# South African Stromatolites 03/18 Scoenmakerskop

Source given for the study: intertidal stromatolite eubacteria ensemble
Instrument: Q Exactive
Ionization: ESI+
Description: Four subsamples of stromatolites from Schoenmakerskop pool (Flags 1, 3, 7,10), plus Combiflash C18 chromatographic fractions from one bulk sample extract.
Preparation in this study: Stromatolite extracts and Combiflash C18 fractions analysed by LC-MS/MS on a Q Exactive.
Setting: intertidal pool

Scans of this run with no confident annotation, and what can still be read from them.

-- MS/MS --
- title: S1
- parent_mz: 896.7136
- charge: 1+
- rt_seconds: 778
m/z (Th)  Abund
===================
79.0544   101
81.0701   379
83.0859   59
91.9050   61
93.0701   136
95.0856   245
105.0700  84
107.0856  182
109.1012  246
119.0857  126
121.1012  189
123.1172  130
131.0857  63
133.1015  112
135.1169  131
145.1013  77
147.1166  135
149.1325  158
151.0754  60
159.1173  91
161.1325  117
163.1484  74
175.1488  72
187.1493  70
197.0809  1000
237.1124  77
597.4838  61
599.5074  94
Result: Tentative composition C59H94NO5+.
Peak assignments: 237.1124 C13H17O4+; 197.0809 C10H13O4+; 187.1493 C14H19+; 175.1488 C13H19+; 163.1484 C12H19+; 161.1325 C12H17+; 159.1173 C12H15+; 151.0754 C9H11O2+; 149.1325 C11H17+; 147.1166 C11H15+; 145.1013 C11H13+; 135.1169 C10H15+; 133.1015 C10H13+; 131.0857 C10H11+; 123.1172 C9H15+; 119.0857 C9H11+; 109.1012 C8H13+; 107.0856 C8H11+; 105.0700 C8H9+; 95.0856 C7H11+; 93.0701 C7H9+; 83.0859 C6H11+; 81.0701 C6H9+; 79.0544 C6H7+

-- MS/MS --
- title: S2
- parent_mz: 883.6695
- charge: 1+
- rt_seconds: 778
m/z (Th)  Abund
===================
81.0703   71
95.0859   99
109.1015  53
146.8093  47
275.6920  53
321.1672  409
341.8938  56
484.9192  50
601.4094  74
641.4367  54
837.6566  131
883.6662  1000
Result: By mass alone: 109.1015 C8H13+, 95.0859 C7H11+, 81.0703 C6H9+.

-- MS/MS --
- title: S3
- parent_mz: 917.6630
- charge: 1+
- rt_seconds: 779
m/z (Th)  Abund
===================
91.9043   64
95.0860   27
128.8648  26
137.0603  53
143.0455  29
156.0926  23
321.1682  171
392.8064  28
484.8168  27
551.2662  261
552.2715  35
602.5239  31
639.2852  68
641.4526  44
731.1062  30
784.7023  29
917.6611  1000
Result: By mass alone: 143.0455 C5H7N2O3+, 137.0603 C8H9O2+, 95.0860 C7H11+.

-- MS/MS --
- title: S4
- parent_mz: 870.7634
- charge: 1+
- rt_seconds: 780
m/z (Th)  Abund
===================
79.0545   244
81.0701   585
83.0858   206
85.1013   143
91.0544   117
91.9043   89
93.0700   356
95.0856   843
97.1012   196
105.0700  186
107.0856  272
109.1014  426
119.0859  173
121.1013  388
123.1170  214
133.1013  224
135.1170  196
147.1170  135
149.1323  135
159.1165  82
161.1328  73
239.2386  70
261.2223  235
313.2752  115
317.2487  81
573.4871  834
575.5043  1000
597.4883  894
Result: By mass alone: 161.1328 C12H17+, 159.1165 C12H15+, 149.1323 C11H17+, 147.1170 C11H15+, 135.1170 C10H15+, 133.1013 C10H13+, 123.1170 C9H15+, 119.0859 C9H11+, 109.1014 C8H13+, 107.0856 C8H11+, 105.0700 C8H9+, 97.1012 C7H13+, 95.0856 C7H11+, 93.0700 C7H9+, 91.0544 C7H7+, 85.1013 C6H13+, 83.0858 C6H11+, 81.0701 C6H9+, 79.0545 C6H7+.

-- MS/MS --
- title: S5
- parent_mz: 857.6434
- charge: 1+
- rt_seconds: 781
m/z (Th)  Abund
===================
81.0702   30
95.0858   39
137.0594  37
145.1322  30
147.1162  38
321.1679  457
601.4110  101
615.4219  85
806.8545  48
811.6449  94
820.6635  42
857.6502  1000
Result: By mass alone: 95.0858 C7H11+, 81.0702 C6H9+.

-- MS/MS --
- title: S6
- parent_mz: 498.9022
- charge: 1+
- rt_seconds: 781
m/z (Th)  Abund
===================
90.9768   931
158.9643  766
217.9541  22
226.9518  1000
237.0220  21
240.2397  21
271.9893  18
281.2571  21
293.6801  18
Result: Likely salt cluster ion: C7H3O10F6Na6+.

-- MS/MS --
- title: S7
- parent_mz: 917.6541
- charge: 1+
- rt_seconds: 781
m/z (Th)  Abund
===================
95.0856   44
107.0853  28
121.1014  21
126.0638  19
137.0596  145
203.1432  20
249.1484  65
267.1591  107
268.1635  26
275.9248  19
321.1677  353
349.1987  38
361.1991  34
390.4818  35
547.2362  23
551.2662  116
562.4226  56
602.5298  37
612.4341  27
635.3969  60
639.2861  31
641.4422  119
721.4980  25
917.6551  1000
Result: By mass alone: 107.0853 C8H11+, 95.0856 C7H11+.

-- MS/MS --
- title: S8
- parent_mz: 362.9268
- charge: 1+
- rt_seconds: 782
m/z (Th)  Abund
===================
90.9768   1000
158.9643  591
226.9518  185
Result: Likely inorganic or metal-containing ion.
